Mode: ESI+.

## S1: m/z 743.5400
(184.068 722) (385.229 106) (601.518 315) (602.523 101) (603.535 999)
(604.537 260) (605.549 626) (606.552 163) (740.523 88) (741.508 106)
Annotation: Tentative composition C41H77NO8P+. The selected precursor is its M+1 isotope peak. tR 551 s.

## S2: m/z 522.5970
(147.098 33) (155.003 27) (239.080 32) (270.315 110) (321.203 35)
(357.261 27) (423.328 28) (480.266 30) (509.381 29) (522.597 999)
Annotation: Tentative composition C36H76N+. tR 555 s.

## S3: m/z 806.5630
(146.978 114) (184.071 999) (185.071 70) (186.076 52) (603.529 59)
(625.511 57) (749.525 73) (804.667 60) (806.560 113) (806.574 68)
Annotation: Tentative composition C46H81NO8P+. tR 482 s.

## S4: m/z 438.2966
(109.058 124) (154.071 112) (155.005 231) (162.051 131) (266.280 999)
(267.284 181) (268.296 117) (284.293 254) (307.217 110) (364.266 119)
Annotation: Tentative composition C21H45NO6P+. tR 416 s.

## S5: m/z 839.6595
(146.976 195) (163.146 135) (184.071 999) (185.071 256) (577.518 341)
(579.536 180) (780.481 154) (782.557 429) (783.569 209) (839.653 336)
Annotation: Tentative composition C48H92N2O7P+. A better scan would help confirm this. tR 557 s.

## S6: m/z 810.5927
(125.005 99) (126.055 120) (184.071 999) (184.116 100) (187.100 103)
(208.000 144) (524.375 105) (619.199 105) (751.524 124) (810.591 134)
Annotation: Tentative composition C46H85NO8P+. A better scan would help confirm this. tR 433 s.

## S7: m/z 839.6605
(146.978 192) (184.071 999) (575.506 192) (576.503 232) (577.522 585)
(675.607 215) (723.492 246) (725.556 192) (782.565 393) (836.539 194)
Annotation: Tentative composition C48H92N2O7P+. A better scan would help confirm this. tR 502 s.

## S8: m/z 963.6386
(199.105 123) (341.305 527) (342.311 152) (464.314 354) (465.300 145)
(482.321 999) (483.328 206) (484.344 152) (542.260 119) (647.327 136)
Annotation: Tentative composition C46H97N2O14P2+. A better scan would help confirm this. tR 442 s.

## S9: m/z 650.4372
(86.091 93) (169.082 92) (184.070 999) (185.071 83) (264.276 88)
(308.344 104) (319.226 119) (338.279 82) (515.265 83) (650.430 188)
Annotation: Tentative composition C33H65NO9P+. tR 469 s.

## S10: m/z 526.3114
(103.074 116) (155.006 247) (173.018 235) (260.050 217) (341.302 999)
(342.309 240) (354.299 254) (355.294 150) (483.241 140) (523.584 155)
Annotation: Tentatively the lipid LPS 18:0 (C24H48NO9P, [M+H]+). tR 433 s.
Peak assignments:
  354.299 C21H40NO3+
  341.302 C21H41O3+
  103.074 C5H11O2+

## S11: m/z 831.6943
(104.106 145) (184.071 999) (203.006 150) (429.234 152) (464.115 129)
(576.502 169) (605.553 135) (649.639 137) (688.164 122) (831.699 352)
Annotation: Tentative composition C47H96N2O7P+. tR 424 s.
Peak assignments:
  831.699 C47H96N2O7P+ precursor
  605.553 C39H73O4+
  104.106 C5H14NO+

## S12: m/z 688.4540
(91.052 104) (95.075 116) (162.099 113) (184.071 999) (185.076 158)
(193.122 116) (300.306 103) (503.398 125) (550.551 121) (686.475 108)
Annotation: Likely the lipid PS 30:1 (C36H68NO10P, [M+H-H2O]+). tR 536 s.
Peak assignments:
  193.122 C12H17O2+

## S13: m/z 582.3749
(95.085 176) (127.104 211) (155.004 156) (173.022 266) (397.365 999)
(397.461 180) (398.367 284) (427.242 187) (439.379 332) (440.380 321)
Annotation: Tentative composition C28H57NO9P+. Class: Glycerophospholipids. tR 529 s.
Peak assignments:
  439.379 C27H51O4+
  427.242 C19H40O8P+
  397.365 C25H49O3+
  95.085 C7H11+

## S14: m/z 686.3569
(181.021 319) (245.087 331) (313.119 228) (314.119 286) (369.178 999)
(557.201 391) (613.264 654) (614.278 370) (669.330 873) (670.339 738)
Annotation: Tentative composition C34H58NO9P2+. A better scan would help confirm this. tR 518 s.
Peak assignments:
  669.330 C34H55O9P2+ loss of NH3
  613.264 C30H47O9P2+ loss of C4H11N
  557.201 C26H39O9P2+

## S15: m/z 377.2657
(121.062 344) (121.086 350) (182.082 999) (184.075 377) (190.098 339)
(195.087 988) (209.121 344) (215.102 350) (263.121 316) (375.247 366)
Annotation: Candidate ion formulas, none certain: C18H37N2O6+ (64% of fragment height). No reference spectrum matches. tR 482 s.

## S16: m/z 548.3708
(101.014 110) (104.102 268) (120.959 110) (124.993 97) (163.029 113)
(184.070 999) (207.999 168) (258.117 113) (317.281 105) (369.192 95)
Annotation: Tentative composition C28H55NO7P+. tR 426 s.

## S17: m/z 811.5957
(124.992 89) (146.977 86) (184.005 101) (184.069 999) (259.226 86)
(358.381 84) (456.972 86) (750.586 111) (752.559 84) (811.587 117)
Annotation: Tentative composition C45H84N2O8P+. tR 435 s.

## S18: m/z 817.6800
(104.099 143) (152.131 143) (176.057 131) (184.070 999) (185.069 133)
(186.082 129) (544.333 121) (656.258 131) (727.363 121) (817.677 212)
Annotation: Tentative composition C46H94N2O7P+. A better scan would help confirm this. tR 408 s.

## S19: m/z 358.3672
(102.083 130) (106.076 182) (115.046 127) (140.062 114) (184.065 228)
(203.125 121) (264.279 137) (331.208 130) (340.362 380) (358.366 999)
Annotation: Tentative composition C22H48NO2+. A better scan would help confirm this. Some main peaks are unassigned, so the spectrum may be mixed. tR 458 s.

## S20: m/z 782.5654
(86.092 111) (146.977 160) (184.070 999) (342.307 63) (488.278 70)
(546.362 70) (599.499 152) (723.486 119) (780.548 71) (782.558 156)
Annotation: Tentative composition C44H81NO8P+. tR 445 s.

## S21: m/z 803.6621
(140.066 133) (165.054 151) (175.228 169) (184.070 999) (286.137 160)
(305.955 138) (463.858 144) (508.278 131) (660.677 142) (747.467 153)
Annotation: Tentative composition C45H92N2O7P+. Some main peaks are unassigned, so the spectrum may be mixed. tR 429 s.

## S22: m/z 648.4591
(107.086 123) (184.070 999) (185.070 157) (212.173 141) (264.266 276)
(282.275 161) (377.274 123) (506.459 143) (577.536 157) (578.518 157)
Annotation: Tentative composition C34H67NO8P+. A better scan would help confirm this. tR 543 s.

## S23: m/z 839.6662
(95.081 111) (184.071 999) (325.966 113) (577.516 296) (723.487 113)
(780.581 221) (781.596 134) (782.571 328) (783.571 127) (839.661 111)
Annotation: C48H92N2O7P+; most likely C48H88NO7P as [M+NH4]+. No structure assigned. A better scan would help confirm this. tR 526 s.
Peak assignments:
  839.661 C48H92N2O7P+ precursor
  780.581 C45H83NO7P+ loss of C3H9N

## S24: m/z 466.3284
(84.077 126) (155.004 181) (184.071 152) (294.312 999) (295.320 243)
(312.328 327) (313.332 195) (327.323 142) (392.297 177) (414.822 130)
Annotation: Tentatively the lipid LPE O-18:1 (C23H48NO6P, [M+H]+). tR 456 s.

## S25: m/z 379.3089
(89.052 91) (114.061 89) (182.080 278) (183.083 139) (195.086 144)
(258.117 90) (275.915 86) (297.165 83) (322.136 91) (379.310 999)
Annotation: Tentative composition C24H40N2Na+. A better scan would help confirm this. tR 480 s.

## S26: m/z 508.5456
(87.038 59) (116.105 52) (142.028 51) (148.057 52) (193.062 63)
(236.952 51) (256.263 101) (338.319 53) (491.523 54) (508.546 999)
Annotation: Tentative composition C34H70NO+. A better scan would help confirm this. tR 513 s.

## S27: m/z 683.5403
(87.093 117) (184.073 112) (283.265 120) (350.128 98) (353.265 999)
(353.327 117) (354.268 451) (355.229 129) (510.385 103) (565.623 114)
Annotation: Composition C38H76NaO8+; not identified further. A better scan would help confirm this. tR 505 s.
Peak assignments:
  355.229 C16H35O8+
  283.265 C18H35O2+

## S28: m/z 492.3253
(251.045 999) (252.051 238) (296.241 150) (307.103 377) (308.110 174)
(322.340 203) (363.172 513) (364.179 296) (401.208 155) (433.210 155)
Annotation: Tentative composition C28H47NO4P+. Another ion of the same compound would help confirm this. tR 498 s.

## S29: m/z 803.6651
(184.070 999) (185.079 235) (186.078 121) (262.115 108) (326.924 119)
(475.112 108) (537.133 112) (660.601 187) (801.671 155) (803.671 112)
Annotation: Tentative composition C45H92N2O7P+. tR 452 s.

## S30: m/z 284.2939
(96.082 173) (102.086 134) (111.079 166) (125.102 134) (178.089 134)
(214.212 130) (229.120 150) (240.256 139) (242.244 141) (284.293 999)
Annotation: Tentative composition C18H38NO+. Some main peaks are unassigned, so the spectrum may be mixed. tR 546 s.

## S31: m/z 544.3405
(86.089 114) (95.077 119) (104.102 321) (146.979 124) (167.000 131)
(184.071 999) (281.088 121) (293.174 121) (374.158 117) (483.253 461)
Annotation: C28H51NO7P+; most likely C28H50NO7P as [M+H]+. No structure assigned. tR 395 s.

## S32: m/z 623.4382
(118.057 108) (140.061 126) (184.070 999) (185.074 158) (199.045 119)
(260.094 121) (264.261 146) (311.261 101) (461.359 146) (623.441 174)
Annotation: Tentative composition C31H64N2O8P+. tR 509 s.

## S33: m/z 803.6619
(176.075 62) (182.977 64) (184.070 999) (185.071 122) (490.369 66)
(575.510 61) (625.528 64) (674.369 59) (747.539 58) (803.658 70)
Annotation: Tentative composition C45H92N2O7P+. tR 484 s.

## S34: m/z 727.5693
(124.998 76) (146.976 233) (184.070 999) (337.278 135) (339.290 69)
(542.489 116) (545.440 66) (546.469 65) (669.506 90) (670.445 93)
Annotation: Tentative composition C41H80N2O6P+. tR 544 s.

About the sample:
Species named by the depositors: Homo sapiens
MS platform: maXis
Preparation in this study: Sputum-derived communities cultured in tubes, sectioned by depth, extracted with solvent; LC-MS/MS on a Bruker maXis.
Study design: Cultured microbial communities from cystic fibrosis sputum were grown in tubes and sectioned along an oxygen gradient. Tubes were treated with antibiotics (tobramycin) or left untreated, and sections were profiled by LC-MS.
Material: sputum culture section
Title: 3D WinCF Tubes
Repository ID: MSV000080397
